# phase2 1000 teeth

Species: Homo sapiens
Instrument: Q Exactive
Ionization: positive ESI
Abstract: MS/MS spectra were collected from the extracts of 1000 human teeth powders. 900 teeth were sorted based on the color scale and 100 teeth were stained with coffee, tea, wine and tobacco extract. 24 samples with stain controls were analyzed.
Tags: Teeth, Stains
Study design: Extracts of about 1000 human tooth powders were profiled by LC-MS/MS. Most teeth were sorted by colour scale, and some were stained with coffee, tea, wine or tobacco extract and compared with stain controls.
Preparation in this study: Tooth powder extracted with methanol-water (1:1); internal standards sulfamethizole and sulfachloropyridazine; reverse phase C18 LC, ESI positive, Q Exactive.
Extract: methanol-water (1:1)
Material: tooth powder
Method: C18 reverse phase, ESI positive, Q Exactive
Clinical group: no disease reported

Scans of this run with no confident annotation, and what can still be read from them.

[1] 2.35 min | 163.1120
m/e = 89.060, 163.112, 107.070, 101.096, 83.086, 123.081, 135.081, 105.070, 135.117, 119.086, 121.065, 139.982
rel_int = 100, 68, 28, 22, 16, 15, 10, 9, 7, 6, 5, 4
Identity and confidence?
Best ion formula, uncertain: C11H15O+.

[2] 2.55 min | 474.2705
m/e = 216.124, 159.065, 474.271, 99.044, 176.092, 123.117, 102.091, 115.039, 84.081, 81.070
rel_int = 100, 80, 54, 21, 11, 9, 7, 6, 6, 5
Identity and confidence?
Best ion formula, uncertain: C23H40NO9+. A better scan would help confirm this. Estimated probability 0.87.
Peaks: 474.271 = C23H40NO9+ (precursor); 216.124 = C10H18NO4+; 176.092 = C7H14NO4+; 159.065 = C7H11O4+; 123.117 = C9H15+; 115.039 = C5H7O3+; 102.091 = C5H12NO+; 99.044 = C5H7O2+; 84.081 = C5H10N+; 81.070 = C6H9+

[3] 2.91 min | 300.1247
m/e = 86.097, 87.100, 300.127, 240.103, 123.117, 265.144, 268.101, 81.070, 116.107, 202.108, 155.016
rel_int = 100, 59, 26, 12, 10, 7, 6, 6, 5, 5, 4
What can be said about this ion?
Losses from the precursor: C2H4O2 to 240.103. Fragments with one fitting formula: 123.117 C9H15+, 86.097 C5H12N+, 81.070 C6H9+.

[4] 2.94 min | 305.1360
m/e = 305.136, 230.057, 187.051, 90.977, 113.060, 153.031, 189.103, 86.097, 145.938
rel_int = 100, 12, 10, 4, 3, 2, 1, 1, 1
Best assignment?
Ion formula C15H22NaO5+; adduct and structure open. A better scan would help confirm this.

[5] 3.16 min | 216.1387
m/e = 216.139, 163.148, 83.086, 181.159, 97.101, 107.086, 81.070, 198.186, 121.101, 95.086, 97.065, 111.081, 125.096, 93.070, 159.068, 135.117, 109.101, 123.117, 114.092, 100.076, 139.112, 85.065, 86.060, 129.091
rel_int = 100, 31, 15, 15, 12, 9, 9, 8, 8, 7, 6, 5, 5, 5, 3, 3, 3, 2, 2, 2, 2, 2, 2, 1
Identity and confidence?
Ion C14H18NO+, likely [M+H]+ of C14H17NO; structure open. Estimated probability 0.78.
Peaks: 216.139 = C14H18NO+ (precursor); 159.068 = C10H9NO+•; 139.112 = C9H15O+; 135.117 = C10H15+; 125.096 = C8H13O+; 123.117 = C9H15+; 121.101 = C9H13+; 114.092 = C6H12NO+; 111.081 = C7H11O+; 109.101 = C8H13+; 107.086 = C8H11+; 100.076 = C5H10NO+; 97.101 = C7H13+; 97.065 = C6H9O+; 95.086 = C7H11+; 93.070 = C7H9+; 86.060 = C4H8NO+; 85.065 = C5H9O+; 83.086 = C6H11+; 81.070 = C6H9+

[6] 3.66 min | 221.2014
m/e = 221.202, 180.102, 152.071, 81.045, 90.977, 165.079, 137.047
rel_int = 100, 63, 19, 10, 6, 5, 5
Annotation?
Fragments with one fitting formula: 81.045 C4H5N2+.

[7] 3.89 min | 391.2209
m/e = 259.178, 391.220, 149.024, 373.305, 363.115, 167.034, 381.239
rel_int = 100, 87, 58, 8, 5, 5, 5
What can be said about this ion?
[M+Na]+ of C19H32N2O5; best candidate, uncertain: O=C(O)CCCCCCC1C(=O)NC(=O)N1CCC(O)C1CCCCC1. Estimated probability 0.53.
Peaks: 391.220 = C19H32N2NaO5+ (precursor); 259.178 = C14H24N2NaO+; 167.034 = C8H7O4+; 149.024 = C8H5O3+
Possible structures for C19H32N2O5 [M+Na]+ (probability): O=C(O)CCCCCCC1C(=O)NC(=O)N1CCC(O)C1CCCCC1, p=53%; other, p=47%

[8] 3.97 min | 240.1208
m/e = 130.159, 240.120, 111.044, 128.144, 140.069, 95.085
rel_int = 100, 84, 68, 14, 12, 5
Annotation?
Best ion formula, uncertain: C10H19NNaO4+. A better scan would help confirm this.

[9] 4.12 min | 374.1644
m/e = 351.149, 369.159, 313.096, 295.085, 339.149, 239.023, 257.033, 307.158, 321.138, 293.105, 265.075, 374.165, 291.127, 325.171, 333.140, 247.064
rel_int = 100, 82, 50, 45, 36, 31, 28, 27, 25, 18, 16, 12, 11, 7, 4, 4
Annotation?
Best ion formula, uncertain: C17H28NO6S+. A better scan would help confirm this.

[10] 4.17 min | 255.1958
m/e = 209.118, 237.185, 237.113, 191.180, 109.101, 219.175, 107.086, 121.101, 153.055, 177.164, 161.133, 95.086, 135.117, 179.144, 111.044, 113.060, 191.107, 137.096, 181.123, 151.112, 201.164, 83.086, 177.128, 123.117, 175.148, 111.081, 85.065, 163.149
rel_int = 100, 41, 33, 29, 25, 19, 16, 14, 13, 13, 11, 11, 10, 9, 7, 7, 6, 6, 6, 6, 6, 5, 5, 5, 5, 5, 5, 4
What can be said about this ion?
Ion formula C15H27O3+; adduct and structure open. Estimated probability 1.00.
Peaks: 237.185 = C15H25O2+; 219.175 = C15H23O+; 201.164 = C15H21+; 191.180 = C14H23+; 181.123 = C11H17O2+; 179.144 = C12H19O+; 177.164 = C13H21+; 177.128 = C12H17O+; 175.148 = C13H19+; 163.149 = C12H19+; 161.133 = C12H17+; 151.112 = C10H15O+; 137.096 = C9H13O+; 135.117 = C10H15+; 123.117 = C9H15+; 121.101 = C9H13+; 113.060 = C6H9O2+; 111.081 = C7H11O+; 111.044 = C6H7O2+; 109.101 = C8H13+; 107.086 = C8H11+; 95.086 = C7H11+; 85.065 = C5H9O+; 83.086 = C6H11+

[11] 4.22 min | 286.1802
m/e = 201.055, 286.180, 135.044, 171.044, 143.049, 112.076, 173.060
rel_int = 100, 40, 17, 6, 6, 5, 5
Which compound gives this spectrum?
Best ion formula, uncertain: C18H24NO2+.

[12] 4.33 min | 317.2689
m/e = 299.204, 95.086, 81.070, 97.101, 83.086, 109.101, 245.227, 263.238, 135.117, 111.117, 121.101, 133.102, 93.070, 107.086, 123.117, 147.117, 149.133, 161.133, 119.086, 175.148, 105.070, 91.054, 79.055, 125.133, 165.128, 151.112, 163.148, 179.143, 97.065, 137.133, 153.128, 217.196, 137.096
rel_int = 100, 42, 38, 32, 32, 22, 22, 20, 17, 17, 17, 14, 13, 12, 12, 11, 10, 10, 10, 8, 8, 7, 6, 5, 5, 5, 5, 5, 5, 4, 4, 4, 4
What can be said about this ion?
Best ion formula, uncertain: C18H37O4+. Estimated probability 0.83.
Peaks: 263.238 = C18H31O+; 245.227 = C18H29+; 217.196 = C16H25+; 165.128 = C11H17O+; 163.148 = C12H19+; 161.133 = C12H17+; 153.128 = C10H17O+; 151.112 = C10H15O+; 149.133 = C11H17+; 147.117 = C11H15+; 137.133 = C10H17+; 137.096 = C9H13O+; 135.117 = C10H15+; 133.102 = C10H13+; 125.133 = C9H17+; 123.117 = C9H15+; 121.101 = C9H13+; 119.086 = C9H11+; 111.117 = C8H15+; 109.101 = C8H13+; 107.086 = C8H11+; 105.070 = C8H9+; 97.101 = C7H13+; 97.065 = C6H9O+; 95.086 = C7H11+; 93.070 = C7H9+; 91.054 = C7H7+; 83.086 = C6H11+; 81.070 = C6H9+; 79.055 = C6H7+

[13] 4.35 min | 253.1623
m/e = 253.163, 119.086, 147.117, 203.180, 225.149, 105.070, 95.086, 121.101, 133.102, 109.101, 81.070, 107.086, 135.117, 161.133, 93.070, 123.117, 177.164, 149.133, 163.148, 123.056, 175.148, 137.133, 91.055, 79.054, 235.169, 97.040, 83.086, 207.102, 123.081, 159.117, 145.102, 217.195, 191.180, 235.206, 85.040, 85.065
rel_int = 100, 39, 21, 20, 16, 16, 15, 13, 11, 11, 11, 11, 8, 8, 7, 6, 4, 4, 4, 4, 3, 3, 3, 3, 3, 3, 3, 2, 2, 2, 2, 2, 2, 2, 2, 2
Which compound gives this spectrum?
Fragments with one fitting formula: 163.148 C12H19+, 161.133 C12H17+, 149.133 C11H17+, 147.117 C11H15+, 137.133 C10H17+, 135.117 C10H15+, 133.102 C10H13+, 123.117 C9H15+, 123.081 C8H11O+, 121.101 C9H13+, 119.086 C9H11+, 109.101 C8H13+, 107.086 C8H11+, 105.070 C8H9+, 95.086 C7H11+, 93.070 C7H9+, 91.055 C7H7+, 83.086 C6H11+, 81.070 C6H9+, 79.054 C6H7+. Ranked ion formulas (unconfirmed): C15H25OS+ 0.39.

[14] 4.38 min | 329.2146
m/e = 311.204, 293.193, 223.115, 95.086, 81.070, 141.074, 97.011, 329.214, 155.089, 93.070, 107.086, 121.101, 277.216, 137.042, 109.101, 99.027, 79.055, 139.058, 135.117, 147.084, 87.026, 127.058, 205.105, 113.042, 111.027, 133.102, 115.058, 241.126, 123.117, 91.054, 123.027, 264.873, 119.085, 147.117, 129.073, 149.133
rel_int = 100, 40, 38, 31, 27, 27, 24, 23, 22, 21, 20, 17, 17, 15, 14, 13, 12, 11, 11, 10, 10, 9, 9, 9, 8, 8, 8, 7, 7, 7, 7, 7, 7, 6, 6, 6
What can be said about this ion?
Best ion formula, uncertain: C18H33O3S+. Estimated probability 0.76.
Peaks: 329.214 = C18H33O3S+ (precursor); 311.204 = C18H31O2S+; 293.193 = C18H29OS+; 277.216 = C18H29O2+; 241.126 = C13H21O2S+; 155.089 = C9H15S+; 149.133 = C11H17+; 147.117 = C11H15+; 147.084 = C7H15OS+; 141.074 = C8H13S+; 139.058 = C8H11S+; 137.042 = C8H9S+; 135.117 = C10H15+; 133.102 = C10H13+; 129.073 = C7H13S+; 127.058 = C7H11S+; 123.117 = C9H15+; 123.027 = C7H7S+; 121.101 = C9H13+; 119.085 = C9H11+; 115.058 = C6H11S+; 113.042 = C6H9S+; 111.027 = C6H7S+; 109.101 = C8H13+; 107.086 = C8H11+; 99.027 = C5H7S+; 97.011 = C5H5S+; 95.086 = C7H11+; 93.070 = C7H9+; 91.054 = C7H7+; 87.026 = C4H7S+; 81.070 = C6H9+; 79.055 = C6H7+

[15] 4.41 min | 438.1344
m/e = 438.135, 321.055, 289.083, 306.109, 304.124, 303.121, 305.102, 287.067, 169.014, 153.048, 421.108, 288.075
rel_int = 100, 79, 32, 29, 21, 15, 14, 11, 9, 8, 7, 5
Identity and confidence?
No confident match or formula.

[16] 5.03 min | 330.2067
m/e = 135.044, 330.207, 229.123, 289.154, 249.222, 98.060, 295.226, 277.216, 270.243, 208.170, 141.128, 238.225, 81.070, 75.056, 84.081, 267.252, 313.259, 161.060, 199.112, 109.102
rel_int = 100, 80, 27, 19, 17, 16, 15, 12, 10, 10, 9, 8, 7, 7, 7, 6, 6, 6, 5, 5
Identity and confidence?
[M+H]+ of C20H27NO3; best candidate, uncertain: Piperamide-C9:1, O=C(CCCCCCC=Cc1ccc2c(c1)OCO2)N1CCCC1. Estimated probability 0.50.
Peaks: 330.207 = C20H28NO3+ (precursor); 229.123 = C15H17O2+; 208.170 = C13H22NO+; 199.112 = C14H15O+; 161.060 = C10H9O2+; 141.128 = C9H17O+; 135.044 = C8H7O2+; 109.102 = C8H13+; 98.060 = C5H8NO+; 84.081 = C5H10N+; 81.070 = C6H9+
Possible structures for C20H27NO3 [M+H]+ (probability): Piperamide-C9:1, O=C(CCCCCCC=Cc1ccc2c(c1)OCO2)N1CCCC1, p=50%; other, p=50%
